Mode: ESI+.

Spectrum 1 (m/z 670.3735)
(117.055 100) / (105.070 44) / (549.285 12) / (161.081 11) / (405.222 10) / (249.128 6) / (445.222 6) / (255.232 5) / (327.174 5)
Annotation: Tentative formulas, best first: C41H52NO7+ 0.64. Under C41H52NO7+: main product ions: 549.285 C33H41O7+, 445.222 C25H33O7+, 405.222 C30H29O+, 327.174 C24H23O+, 255.232 C16H31O2+, 249.128 C18H17O+, 161.081 C7H13O4+, 117.055 C5H9O3+, 105.070 C8H9+. Retention 11.0 min.

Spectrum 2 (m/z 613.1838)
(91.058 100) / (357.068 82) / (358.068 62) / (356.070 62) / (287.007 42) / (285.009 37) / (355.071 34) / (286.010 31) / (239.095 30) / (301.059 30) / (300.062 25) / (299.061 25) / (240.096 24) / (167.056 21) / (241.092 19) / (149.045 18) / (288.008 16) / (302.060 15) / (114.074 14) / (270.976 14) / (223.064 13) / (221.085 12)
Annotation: Small ions: 149.045 C5H9O5+. Retention 11.5 min.

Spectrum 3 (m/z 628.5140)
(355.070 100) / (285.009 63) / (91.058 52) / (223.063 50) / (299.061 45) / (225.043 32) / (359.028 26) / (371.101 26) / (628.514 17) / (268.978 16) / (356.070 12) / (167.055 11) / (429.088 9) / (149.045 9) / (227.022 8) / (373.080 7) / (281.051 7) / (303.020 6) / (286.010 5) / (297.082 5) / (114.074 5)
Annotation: Likely siloxane background ion. Retention 11.4 min.

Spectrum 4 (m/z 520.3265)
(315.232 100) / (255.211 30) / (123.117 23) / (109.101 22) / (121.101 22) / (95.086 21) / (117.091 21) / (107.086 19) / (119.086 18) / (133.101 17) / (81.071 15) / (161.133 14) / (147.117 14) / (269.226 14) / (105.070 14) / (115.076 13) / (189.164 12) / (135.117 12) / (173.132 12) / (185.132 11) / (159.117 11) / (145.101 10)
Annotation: Tentative composition C29H46NO7+. Retention 10.8 min.
Annotated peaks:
- 315.232 C21H31O2+
- 269.226 C20H29+
- 255.211 C19H27+
- 189.164 C14H21+
- 185.132 C14H17+
- 173.132 C13H17+
- 161.133 C12H17+
- 147.117 C11H15+
- 135.117 C10H15+
- 123.117 C9H15+
- 119.086 C9H11+
- 117.091 C6H13O2+
- 115.076 C6H11O2+
- 109.101 C8H13+
- 107.086 C8H11+
- 105.070 C8H9+
- 95.086 C7H11+
- 81.071 C6H9+

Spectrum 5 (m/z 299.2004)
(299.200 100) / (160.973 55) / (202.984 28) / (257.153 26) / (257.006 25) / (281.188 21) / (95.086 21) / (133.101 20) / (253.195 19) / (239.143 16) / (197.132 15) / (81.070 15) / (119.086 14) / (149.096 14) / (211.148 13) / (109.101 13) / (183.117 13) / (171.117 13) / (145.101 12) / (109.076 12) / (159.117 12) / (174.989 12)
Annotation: Ion formula C20H27O2+; adduct and structure open. Retention 10.6 min.
Annotated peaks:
- 299.200 C20H27O2+ precursor
- 257.153 C17H21O2+ (loss of C3H6)
- 253.195 C19H25+ (loss of CH2O2)
- 239.143 C17H19O+ (loss of C3H8O)
- 211.148 C16H19+ (loss of C4H8O2)
- 197.132 C15H17+
- 183.117 C14H15+
- 171.117 C13H15+
- 119.086 C9H11+
- 109.101 C8H13+
- 95.086 C7H11+
- 81.070 C6H9+

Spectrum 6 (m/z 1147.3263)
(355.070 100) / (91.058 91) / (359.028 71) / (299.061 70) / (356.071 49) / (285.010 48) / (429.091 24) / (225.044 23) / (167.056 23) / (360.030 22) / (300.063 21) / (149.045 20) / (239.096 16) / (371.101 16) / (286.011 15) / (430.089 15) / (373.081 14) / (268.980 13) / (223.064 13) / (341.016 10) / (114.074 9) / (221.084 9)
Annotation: Likely siloxane background ion. Retention 12.1 min.

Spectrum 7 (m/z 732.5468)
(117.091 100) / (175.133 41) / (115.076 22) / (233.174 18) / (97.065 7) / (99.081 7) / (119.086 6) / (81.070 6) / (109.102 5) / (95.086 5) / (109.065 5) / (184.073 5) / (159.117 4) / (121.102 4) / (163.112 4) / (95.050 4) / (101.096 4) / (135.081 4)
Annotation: [M+NH4]+ of C36H74O13; best candidate, uncertain: PPG (12), CC(O)COC(C)COC(C)COC(C)COC(C)COC(C)COC(C)COC(C)COC(C)COC(C)COC(C)COC(C)CO. Class: Organooxygen compounds. Retention 9.7 min.
Possible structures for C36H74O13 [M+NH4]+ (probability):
- PPG (12), CC(O)COC(C)COC(C)COC(C)COC(C)COC(C)COC(C)COC(C)COC(C)COC(C)COC(C)COC(C)CO 0.66
- OCCCOCCCOCCCOCCCOCCCOCCCOCCCOCCCOCCCOCCCOCCCOCCCO 0.05
- not listed 0.29
Annotated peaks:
- 233.174 C12H25O4+
- 175.133 C9H19O3+
- 163.112 C11H15O+
- 119.086 C9H11+
- 117.091 C6H13O2+
- 115.076 C6H11O2+
- 109.102 C8H13+
- 109.065 C7H9O+
- 101.096 C6H13O+
- 99.081 C6H11O+
- 97.065 C6H9O+
- 95.086 C7H11+
- 95.050 C6H7O+
- 81.070 C6H9+

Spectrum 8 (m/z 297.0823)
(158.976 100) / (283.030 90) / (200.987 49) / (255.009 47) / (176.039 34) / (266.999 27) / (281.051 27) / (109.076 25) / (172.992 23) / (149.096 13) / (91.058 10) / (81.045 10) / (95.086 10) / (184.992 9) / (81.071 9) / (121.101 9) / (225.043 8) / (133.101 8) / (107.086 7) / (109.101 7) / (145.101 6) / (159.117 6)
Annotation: Small ions: 109.076 C6H9N2+, 95.086 C7H11+, 81.045 C4H5N2+. Retention 10.8 min.

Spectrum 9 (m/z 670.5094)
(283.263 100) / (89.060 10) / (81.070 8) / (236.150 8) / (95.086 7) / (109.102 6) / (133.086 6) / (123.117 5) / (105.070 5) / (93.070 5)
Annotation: [M+NH4]+ of C34H68O11; a weak lead is CCCCCCCCCCCCCCCC(=O)OCCOCCOCCOCCOCCOCCOCCOCCOCCO or something close to it. Retention 11.5 min.
Possible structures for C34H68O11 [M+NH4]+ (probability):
- CCCCCCCCCCCCCCCC(=O)OCCOCCOCCOCCOCCOCCOCCOCCOCCO 0.42
- not listed 0.58
Annotated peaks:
- 283.263 C18H35O2+
- 236.150 C10H22NO5+
- 123.117 C9H15+
- 109.102 C8H13+
- 105.070 C8H9+
- 95.086 C7H11+
- 93.070 C7H9+
- 89.060 C4H9O2+
- 81.070 C6H9+

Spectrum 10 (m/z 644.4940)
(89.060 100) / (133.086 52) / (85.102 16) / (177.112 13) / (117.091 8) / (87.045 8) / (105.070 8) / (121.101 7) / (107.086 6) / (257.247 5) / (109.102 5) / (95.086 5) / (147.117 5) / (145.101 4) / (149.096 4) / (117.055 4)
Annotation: [M+NH4]+ of C32H66O11; a weak lead is CCCCCCCCCCCCOCCOCCOCCOCCOCCOCCOCCOCCOCCOCCO or something close to it. Class: Organooxygen compounds. Retention 10.7 min.
Possible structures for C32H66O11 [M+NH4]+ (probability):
- CCCCCCCCCCCCOCCOCCOCCOCCOCCOCCOCCOCCOCCOCCO 0.63
- CC(C)CC(C)CC(CC(C)C)OCCOCCOCCOCCOCCOCCOCCOCCOCCOCCO 0.03
- not listed 0.34
Annotated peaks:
- 257.247 C16H33O2+
- 177.112 C8H17O4+
- 147.117 C11H15+
- 117.091 C6H13O2+
- 117.055 C5H9O3+
- 109.102 C8H13+
- 107.086 C8H11+
- 105.070 C8H9+
- 95.086 C7H11+
- 89.060 C4H9O2+
- 87.045 C4H7O2+
- 85.102 C6H13+

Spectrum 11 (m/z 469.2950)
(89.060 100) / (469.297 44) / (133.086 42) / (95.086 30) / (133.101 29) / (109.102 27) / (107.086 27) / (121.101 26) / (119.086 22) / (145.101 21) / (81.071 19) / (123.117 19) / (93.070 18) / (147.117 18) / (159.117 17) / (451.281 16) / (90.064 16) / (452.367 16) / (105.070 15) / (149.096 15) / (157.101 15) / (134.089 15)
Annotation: Tentative composition C29H41O5+. This scan alone may not settle the call. Retention 10.7 min.
Annotated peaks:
- 469.297 C29H41O5+ precursor
- 147.117 C11H15+
- 123.117 C9H15+
- 119.086 C9H11+
- 109.102 C8H13+
- 107.086 C8H11+
- 105.070 C8H9+
- 95.086 C7H11+
- 93.070 C7H9+
- 81.071 C6H9+

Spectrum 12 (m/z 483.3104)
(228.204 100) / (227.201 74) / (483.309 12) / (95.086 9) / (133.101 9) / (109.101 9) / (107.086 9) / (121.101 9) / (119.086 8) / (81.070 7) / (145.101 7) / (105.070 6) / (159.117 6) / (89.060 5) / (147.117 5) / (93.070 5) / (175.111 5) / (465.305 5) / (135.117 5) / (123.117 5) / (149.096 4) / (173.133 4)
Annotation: Ion formula C30H43O5+; adduct and structure open. This scan alone may not settle the call. Some main peaks are unassigned, so the spectrum may be mixed. Retention 10.6 min.

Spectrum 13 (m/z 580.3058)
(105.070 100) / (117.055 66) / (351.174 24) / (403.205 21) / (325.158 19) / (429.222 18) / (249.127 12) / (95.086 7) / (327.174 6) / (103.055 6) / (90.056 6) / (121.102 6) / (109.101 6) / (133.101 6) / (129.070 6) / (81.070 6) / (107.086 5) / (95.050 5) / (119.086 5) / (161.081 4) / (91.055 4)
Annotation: Tentative formulas, best first: C37H42NO5+ 0.54. Under C37H42NO5+: main product ions: 429.222 C32H29O+, 403.205 C30H27O+, 351.174 C26H23O+, 327.174 C24H23O+, 325.158 C24H21O+, 249.127 C18H17O+, 161.081 C7H13O4+, 129.070 C10H9+, 119.086 C9H11+, 117.055 C5H9O3+, 109.101 C8H13+, 107.086 C8H11+, 105.070 C8H9+, 103.055 C8H7+, 95.086 C7H11+, 95.050 C6H7O+, 91.055 C7H7+, 90.056 C3H8NO2+, 81.070 C6H9+. Retention 11.1 min.

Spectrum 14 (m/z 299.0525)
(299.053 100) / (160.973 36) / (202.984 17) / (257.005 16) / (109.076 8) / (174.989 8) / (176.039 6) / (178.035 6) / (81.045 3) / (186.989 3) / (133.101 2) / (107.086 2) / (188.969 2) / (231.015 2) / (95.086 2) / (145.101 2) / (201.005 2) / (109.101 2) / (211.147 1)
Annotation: Tentative composition C14H15Cl2N2O+. The selected precursor is its M+2 isotope peak. Retention 11.8 min.

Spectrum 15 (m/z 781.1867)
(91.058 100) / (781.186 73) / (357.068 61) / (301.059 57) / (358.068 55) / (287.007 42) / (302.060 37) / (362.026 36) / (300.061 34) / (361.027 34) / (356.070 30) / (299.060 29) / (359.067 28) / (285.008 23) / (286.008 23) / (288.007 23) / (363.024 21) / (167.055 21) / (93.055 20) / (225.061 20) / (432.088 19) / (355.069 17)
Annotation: Small ions: 93.055 C3H9O3+. Retention 12.4 min.

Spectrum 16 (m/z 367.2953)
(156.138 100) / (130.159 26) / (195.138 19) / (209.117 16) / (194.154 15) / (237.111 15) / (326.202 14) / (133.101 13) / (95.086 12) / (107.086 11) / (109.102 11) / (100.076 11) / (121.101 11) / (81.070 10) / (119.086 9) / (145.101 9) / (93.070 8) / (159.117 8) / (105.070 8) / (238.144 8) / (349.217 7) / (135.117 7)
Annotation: Tentative composition C21H39N2O3+. Retention 10.6 min.
Annotated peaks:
- 238.144 C13H20NO3+
- 209.117 C12H17O3+
- 195.138 C12H19O2+
- 194.154 C12H20NO+
- 156.138 C9H18NO+
- 135.117 C10H15+
- 130.159 C8H20N+
- 119.086 C9H11+
- 109.102 C8H13+
- 107.086 C8H11+
- 105.070 C8H9+
- 100.076 C5H10NO+
- 95.086 C7H11+
- 93.070 C7H9+
- 81.070 C6H9+

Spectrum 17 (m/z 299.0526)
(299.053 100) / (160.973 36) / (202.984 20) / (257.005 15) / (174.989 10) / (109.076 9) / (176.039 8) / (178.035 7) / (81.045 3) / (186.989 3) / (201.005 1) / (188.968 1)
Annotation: Tentative composition C14H15Cl2N2O+. The selected precursor is its M+2 isotope peak. Retention 12.7 min.

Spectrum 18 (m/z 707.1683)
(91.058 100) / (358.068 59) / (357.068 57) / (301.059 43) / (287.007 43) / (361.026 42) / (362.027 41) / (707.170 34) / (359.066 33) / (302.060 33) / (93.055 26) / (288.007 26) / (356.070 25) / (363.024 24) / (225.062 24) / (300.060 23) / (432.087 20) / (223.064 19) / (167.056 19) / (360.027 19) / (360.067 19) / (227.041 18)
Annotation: Small ions: 93.055 C3H9O3+. Tentative formulas, best first: C30H35N4O12S2+ 0.13. Retention 11.9 min.

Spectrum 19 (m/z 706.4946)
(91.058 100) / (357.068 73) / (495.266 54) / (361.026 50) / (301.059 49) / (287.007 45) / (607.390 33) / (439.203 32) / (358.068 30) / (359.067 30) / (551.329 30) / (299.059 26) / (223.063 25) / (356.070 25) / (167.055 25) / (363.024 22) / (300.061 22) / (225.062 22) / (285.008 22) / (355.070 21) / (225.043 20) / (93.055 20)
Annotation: Small ions: 93.055 C3H9O3+. Retention 12.0 min.

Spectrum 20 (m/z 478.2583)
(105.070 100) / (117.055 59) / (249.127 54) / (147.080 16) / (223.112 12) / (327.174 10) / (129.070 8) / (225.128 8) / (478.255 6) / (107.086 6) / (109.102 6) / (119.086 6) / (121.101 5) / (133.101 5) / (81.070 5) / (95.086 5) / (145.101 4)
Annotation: Tentative composition C29H36NO5+. Retention 10.7 min.
Annotated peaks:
- 478.255 C29H36NO5+ precursor
- 327.174 C24H23O+
- 249.127 C18H17O+
- 225.128 C16H17O+
- 223.112 C16H15O+
- 147.080 C10H11O+
- 129.070 C10H9+
- 119.086 C9H11+
- 117.055 C5H9O3+
- 109.102 C8H13+
- 107.086 C8H11+
- 105.070 C8H9+
- 95.086 C7H11+
- 81.070 C6H9+

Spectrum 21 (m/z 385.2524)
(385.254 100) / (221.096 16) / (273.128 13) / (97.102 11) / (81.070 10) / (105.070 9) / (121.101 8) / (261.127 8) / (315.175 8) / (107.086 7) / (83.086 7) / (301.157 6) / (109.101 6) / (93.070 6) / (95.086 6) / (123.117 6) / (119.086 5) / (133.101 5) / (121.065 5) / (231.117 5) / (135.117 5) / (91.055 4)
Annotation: Tentative formulas, best first: C28H33O+ 0.69. Under C28H33O+: fragments: 315.175 C23H23O+, 273.128 C20H17O+, 261.127 C19H17O+, 231.117 C18H15+, 221.096 C16H13O+, 135.117 C10H15+, 123.117 C9H15+, 121.065 C8H9O+, 119.086 C9H11+, 109.101 C8H13+, 107.086 C8H11+, 105.070 C8H9+, 97.102 C7H13+, 95.086 C7H11+, 93.070 C7H9+, 91.055 C7H7+, 83.086 C6H11+, 81.070 C6H9+. Retention 11.6 min.

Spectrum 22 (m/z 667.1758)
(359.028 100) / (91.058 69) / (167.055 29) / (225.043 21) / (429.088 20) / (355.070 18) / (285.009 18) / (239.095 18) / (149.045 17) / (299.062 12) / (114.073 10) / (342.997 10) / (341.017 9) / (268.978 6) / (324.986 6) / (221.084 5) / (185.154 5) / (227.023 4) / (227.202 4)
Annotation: Likely siloxane background ion. Retention 11.9 min.

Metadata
Source given for the study: environmental samples
Acquired on: Q Exactive
Preparation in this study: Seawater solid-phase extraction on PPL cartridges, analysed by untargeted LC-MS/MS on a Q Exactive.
Material: coastal sea water DOM
Extract: PPL solid-phase extraction
Data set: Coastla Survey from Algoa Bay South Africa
